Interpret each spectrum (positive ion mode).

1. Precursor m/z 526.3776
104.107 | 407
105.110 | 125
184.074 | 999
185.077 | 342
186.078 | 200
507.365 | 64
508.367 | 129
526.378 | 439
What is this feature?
Ion formula C26H55NO7P+; adduct and structure open. What was isolated is the M+2 isotope of that ion. Elutes at 9.1 min.

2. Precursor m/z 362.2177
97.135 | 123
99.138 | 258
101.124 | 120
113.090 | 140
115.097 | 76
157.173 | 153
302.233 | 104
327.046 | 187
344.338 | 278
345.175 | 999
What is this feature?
Ion formula C17H32NO7+; adduct and structure open. A better scan would help confirm this. Elutes at 9.1 min.

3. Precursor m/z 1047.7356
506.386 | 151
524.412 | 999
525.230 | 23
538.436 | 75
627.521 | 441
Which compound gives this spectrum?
Ion formula C52H109N2O14P2+; adduct and structure open. A better scan would help confirm this. Much of the strong signal is not assigned to this ion. Elutes at 9.2 min.

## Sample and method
Instrument: LTQ Velos ETD
Sample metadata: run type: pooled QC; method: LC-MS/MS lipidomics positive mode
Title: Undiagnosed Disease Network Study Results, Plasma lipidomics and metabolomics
